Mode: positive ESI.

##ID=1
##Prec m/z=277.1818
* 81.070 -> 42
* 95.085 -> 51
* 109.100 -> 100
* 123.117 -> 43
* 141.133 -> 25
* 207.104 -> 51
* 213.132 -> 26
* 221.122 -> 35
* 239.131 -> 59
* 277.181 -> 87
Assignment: Tentative composition C14H29O3S+. A better scan would help confirm this. Retention time: 320 s.
Annotated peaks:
  81.070 = C6H9+
  95.085 = C7H11+
  109.100 = C8H13+
  123.117 = C9H15+
  207.104 = C9H19O3S+ loss of C5H10
  277.181 = C14H29O3S+ precursor

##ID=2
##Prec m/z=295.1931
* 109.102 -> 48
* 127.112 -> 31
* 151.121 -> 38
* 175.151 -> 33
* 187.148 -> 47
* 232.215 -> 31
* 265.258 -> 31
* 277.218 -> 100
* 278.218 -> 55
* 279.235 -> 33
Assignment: Tentative composition C14H31O4S+. This ion alone may not settle the call. Some main peaks are unassigned, so the spectrum may be mixed. Retention time: 318 s.

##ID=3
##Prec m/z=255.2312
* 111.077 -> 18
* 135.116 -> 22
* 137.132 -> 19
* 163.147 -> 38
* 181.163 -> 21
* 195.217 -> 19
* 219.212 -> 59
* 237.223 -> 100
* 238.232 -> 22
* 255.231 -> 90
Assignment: Composition C16H31O2+; not identified further. Retention time: 346 s.

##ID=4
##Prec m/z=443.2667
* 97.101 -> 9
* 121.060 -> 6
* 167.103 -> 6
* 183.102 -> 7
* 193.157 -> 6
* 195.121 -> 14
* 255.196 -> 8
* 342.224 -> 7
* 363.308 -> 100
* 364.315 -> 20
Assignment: Likely CCCCCCCCCCCCOCCOCCOCCOCCOS(=O)(=O)O or a close isomer (C20H42O8S, [M+H]+). A better scan would help confirm this. Retention time: 352 s.
Annotated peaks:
  97.101 = C7H13+
  183.102 = C10H15O3+
  193.157 = C13H21O+
  363.308 = C20H43O5+ loss of SO3
Structure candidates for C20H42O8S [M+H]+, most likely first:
  CCCCCCCCCCCCOCCOCCOCCOCCOS(=O)(=O)O: 71%
  something else: 29%

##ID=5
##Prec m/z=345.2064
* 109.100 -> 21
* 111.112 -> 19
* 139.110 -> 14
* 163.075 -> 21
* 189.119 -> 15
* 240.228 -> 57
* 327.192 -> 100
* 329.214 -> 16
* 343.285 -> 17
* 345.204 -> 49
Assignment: Ion C21H29O4+, likely [M+H]+ of C21H28O4; structure open. Retention time: 321 s.

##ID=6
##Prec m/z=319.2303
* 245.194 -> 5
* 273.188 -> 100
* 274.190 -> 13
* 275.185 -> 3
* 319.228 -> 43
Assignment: Precursor loses C2H6O to 273.188. Ranked ion formulas (unconfirmed): C17H35O3S+ (62% of fragment height). If right, neutral C17H34O3S, [M+H]+. Under C17H35O3S+: main product ions: 273.188 C15H29O2S+, 245.194 C14H29OS+. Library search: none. Retention time: 355 s.

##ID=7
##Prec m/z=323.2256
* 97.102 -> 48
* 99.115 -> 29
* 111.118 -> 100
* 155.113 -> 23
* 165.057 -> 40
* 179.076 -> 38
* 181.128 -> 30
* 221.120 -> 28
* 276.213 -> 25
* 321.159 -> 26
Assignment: Fragments with one fitting formula: 99.115 C7H15+, 97.102 C7H13+. Formula: undetermined. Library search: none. Retention time: 321 s.

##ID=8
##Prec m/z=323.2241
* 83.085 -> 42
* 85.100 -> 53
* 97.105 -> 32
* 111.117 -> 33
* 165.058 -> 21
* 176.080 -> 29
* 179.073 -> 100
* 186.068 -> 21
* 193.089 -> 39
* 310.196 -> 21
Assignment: Fragments with one fitting formula: 111.117 C8H15+, 85.100 C6H13+, 83.085 C6H11+. Ranked ion formulas (unconfirmed): C16H35O4S+ (52% of fragment height). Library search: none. Retention time: 320 s.

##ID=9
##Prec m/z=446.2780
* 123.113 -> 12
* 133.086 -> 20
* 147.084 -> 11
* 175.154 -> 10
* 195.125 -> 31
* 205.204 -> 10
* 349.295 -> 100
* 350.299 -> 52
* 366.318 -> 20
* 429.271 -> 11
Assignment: Tentative composition C19H44NO8S+. A better scan would help confirm this. Retention time: 335 s.
Annotated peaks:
  133.086 = C6H13O3+
  147.084 = C7H15OS+
  349.295 = C19H41O5+ loss of H3NO3S

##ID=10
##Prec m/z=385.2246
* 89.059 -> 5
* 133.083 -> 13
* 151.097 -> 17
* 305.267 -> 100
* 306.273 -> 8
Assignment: [M+H]+ of C17H36O7S; a weak lead is 2-[2-(2-undecoxyethoxy)ethoxy]ethyl hydrogen sulfate, CCCCCCCCCCCOCCOCCOCCOS(=O)(=O)O or something close to it. Retention time: 324 s.
Annotated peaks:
  89.059 = C4H9O2+
  151.097 = C6H15O4+
  305.267 = C17H37O4+ loss of SO3
Structure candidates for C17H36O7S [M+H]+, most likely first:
  2-[2-(2-undecoxyethoxy)ethoxy]ethyl hydrogen sulfate, CCCCCCCCCCCOCCOCCOCCOS(=O)(=O)O: 62%
  something else: 38%

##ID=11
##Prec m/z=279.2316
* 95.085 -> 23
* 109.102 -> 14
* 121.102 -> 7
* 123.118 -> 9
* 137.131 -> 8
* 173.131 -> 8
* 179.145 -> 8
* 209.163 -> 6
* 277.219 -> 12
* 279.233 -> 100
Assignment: Composition C18H31O2+; not identified further. A better scan would help confirm this. Retention time: 354 s.

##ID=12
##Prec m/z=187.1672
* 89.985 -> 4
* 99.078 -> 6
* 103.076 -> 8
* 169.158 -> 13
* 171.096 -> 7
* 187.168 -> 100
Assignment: Ion C11H23O2+, likely [M+H]+ of C11H22O2; structure open. A better scan would help confirm this. Retention time: 354 s.
Annotated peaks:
  103.076 = C5H11O2+ loss of C6H12
  169.158 = C11H21O+ loss of H2O
  187.168 = C11H23O2+ precursor
Structure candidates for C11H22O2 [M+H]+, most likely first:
  Undecanoic acid, CCCCCCCCCCC(=O)O: 39%
  Nonyl acetate, CCCCCCCCCOC(C)=O: 12%
  4-Heptenal diethyl acetal, CCC=CCCC(OCC)OCC: 8%
  2-hydroxy-6-methyldecan-3-one, CCCCC(C)CCC(=O)C(C)O: 4%
  something else: 37%

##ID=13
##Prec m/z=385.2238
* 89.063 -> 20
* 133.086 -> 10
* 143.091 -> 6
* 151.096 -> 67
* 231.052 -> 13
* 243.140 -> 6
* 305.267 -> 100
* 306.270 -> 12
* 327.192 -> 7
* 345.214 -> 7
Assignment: [M+H]+ of C17H36O7S; a weak lead is 2-[2-(2-undecoxyethoxy)ethoxy]ethyl hydrogen sulfate, CCCCCCCCCCCOCCOCCOCCOS(=O)(=O)O or something close to it. Class: Organic sulfuric acids and derivatives. Retention time: 322 s.
Annotated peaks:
  133.086 = C6H13O3+
  151.096 = C6H15O4+
  231.052 = C6H15O7S+
  305.267 = C17H37O4+ loss of SO3
Structure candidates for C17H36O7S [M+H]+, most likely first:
  2-[2-(2-undecoxyethoxy)ethoxy]ethyl hydrogen sulfate, CCCCCCCCCCCOCCOCCOCCOS(=O)(=O)O: 58%
  something else: 42%

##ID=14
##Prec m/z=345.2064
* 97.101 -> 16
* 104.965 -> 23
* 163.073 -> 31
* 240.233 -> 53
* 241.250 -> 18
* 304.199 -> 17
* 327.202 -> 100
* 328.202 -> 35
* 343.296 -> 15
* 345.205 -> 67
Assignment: Composition C21H29O4+; not identified further. A better scan would help confirm this. Some main peaks are unassigned, so the spectrum may be mixed. Retention time: 320 s.

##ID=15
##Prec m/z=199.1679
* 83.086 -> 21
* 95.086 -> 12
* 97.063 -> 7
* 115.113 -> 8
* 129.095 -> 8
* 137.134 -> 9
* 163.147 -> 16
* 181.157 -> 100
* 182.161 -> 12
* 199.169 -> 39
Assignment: Composition C12H23O2+; not identified further. Retention time: 347 s.

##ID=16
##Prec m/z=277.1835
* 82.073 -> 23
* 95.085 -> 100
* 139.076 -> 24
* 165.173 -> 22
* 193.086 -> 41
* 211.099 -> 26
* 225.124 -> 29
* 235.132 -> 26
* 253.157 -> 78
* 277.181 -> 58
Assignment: Tentative composition C14H29O3S+. A better scan would help confirm this. Some main peaks are unassigned, so the spectrum may be mixed. Retention time: 318 s.

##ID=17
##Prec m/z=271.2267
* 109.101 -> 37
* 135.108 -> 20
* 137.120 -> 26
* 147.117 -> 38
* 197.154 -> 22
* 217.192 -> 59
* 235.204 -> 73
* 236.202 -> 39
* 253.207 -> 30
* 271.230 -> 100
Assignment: Fragments with one fitting formula: 109.101 C8H13+. Formula: undetermined. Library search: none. Retention time: 350 s.

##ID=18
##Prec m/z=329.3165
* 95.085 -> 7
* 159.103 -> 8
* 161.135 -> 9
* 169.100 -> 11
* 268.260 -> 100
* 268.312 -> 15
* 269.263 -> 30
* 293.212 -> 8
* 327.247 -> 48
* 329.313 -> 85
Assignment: Composition C19H41N2O2+; not identified further. A better scan would help confirm this. Some main peaks are unassigned, so the spectrum may be mixed. Retention time: 331 s.

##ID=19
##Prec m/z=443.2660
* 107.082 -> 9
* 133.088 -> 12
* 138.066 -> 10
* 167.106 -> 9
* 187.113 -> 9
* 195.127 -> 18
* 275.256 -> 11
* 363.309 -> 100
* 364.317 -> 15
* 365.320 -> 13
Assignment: Tentative composition C20H43O8S+. Retention time: 350 s.
Annotated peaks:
  167.106 = C10H15O2+
  187.113 = C10H19OS+
  275.256 = C16H35O3+
  363.309 = C20H43O5+ loss of SO3
Structure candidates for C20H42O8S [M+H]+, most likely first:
  CCCCCCCCCCCCOCCOCCOCCOCCOS(=O)(=O)O: 44%
  something else: 56%

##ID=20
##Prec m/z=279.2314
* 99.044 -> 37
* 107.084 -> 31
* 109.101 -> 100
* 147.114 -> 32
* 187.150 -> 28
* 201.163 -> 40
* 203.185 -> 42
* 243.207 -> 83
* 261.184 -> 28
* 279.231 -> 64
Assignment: Composition C18H31O2+; not identified further. Retention time: 330 s.

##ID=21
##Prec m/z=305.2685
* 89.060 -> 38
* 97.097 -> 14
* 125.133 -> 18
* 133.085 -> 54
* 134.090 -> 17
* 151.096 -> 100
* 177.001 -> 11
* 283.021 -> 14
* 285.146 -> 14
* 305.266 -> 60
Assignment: Ion C17H37O4+, likely [M+H]+ of C17H36O4; structure open. A better scan would help confirm this. Retention time: 326 s.
Annotated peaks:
  125.133 = C9H17+
  151.096 = C6H15O4+
  305.266 = C17H37O4+ precursor
Structure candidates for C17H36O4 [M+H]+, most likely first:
  2-[2-(2-undecoxyethoxy)ethoxy]ethanol, CCCCCCCCCCCOCCOCCOCCO: 24%
  2-[2-[2-(3-methyldecoxy)ethoxy]ethoxy]ethanol, CCCCCCCC(C)CCOCCOCCOCCO: 6%
  2-[2-[2-(2-methyldecoxy)ethoxy]ethoxy]ethanol, CCCCCCCCC(C)COCCOCCOCCO: 3%
  something else: 67%

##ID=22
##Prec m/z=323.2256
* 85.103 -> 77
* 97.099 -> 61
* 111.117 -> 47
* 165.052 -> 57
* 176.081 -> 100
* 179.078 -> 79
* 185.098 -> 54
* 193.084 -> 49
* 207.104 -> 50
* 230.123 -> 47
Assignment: Fragments with one fitting formula: 111.117 C8H15+. Formula: undetermined. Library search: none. Retention time: 318 s.

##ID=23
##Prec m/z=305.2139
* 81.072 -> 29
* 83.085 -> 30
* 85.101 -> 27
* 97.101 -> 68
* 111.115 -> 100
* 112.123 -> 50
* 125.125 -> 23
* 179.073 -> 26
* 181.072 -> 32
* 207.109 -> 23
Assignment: Tentative composition C16H33O3S+. A better scan would help confirm this. Some main peaks are unassigned, so the spectrum may be mixed. Retention time: 319 s.

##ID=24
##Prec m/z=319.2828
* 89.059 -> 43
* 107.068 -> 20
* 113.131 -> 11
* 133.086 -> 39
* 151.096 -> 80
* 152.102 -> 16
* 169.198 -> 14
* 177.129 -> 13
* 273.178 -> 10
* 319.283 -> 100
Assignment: Ion C18H39O4+, likely [M+H]+ of C18H38O4; structure open. A better scan would help confirm this. Retention time: 344 s.
Annotated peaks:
  113.131 = C8H17+
  151.096 = C6H15O4+
  319.283 = C18H39O4+ precursor
Structure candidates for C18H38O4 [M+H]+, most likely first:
  Triethylene Glycol Monododecyl Ether, CCCCCCCCCCCCOCCOCCOCCO: 14%
  something else: 86%

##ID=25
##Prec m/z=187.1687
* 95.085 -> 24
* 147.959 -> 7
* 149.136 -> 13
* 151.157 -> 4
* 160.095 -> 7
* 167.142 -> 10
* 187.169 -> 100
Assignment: Ion C11H23O2+, likely [M+H]+ of C11H22O2; structure open. Retention time: 347 s.

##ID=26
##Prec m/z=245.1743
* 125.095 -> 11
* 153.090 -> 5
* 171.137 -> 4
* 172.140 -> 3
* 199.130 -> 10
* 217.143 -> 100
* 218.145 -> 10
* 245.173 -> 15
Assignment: Ion C13H25O4+, likely [M+H]+ of C13H24O4; structure open. Class: Fatty Acyls. A better scan would help confirm this. Retention time: 339 s.
Annotated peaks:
  125.095 = C8H13O+
  171.137 = C10H19O2+ loss of C3H6O2
  217.143 = C11H21O4+ loss of C2H4
  245.173 = C13H25O4+ precursor
Structure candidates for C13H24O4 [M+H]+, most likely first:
  Diethyl azelate, CCOC(=O)CCCCCCCC(=O)OCC: 11%
  diethyl 2-hexylpropanedioate, CCCCCCC(C(=O)OCC)C(=O)OCC: 5%
  something else: 84%

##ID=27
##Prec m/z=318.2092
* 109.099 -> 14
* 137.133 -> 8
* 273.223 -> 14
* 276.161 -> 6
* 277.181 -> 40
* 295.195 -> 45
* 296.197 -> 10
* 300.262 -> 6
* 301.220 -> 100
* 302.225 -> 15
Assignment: Tentative composition C16H32NO3S+. A better scan would help confirm this. Some main peaks are unassigned, so the spectrum may be mixed. Retention time: 321 s.

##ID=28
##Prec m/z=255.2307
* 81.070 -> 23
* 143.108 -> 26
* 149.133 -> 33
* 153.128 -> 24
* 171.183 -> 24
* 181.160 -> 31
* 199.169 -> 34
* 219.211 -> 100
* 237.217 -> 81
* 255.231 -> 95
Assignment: Ion C16H31O2+, likely [M+H]+ of C16H30O2; structure open. Retention time: 345 s.

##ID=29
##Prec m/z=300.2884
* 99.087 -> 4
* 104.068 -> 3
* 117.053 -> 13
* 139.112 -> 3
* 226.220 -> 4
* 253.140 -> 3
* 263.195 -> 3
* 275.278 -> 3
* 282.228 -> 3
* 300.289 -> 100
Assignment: Tentative composition C18H38NO2+. Retention time: 334 s.

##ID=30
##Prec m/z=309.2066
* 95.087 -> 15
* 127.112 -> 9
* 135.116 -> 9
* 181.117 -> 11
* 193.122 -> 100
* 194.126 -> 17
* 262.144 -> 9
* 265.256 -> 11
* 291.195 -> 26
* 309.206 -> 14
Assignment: Likely the lipid FA 18:4;O2 (C18H28O4, [M+H]+). Retention time: 346 s.
Annotated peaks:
  127.112 = C8H15O+
  135.116 = C10H15+
  193.122 = C12H17O2+
  291.195 = C18H27O3+ loss of H2O
  309.206 = C18H29O4+ precursor

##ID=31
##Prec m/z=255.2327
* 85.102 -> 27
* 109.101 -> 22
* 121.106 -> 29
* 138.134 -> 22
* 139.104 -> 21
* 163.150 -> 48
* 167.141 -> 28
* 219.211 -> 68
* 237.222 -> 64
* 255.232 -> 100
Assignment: Tentative composition C16H31O2+. Retention time: 348 s.

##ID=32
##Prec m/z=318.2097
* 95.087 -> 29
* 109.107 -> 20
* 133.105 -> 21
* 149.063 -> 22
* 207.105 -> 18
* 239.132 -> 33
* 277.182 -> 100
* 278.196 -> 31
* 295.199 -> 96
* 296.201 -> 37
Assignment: Tentative composition C16H32NO3S+. A better scan would help confirm this. Some main peaks are unassigned, so the spectrum may be mixed. Retention time: 319 s.

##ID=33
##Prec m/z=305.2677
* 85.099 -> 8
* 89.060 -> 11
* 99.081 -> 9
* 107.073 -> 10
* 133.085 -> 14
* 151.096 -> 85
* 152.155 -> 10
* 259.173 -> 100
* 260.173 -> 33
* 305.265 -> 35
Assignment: Ion C17H37O4+, likely [M+H]+ of C17H36O4; structure open. Retention time: 328 s.

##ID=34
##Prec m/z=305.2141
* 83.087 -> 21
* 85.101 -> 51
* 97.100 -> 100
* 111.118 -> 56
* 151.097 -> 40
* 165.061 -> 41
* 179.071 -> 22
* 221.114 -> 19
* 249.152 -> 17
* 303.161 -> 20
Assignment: Tentative composition C16H33O3S+. A better scan would help confirm this. Retention time: 321 s.
Annotated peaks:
  83.087 = C6H11+
  85.101 = C6H13+
  97.100 = C7H13+
  111.118 = C8H15+
  249.152 = C12H25O3S+ loss of C4H8

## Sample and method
Source: Homo sapiens
MS platform: maXis
Preparation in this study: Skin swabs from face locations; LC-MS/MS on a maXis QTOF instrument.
Time: day 1, 24 hours after first use
Treatment: Colgate facial cleanser
Material: facial skin swab
Data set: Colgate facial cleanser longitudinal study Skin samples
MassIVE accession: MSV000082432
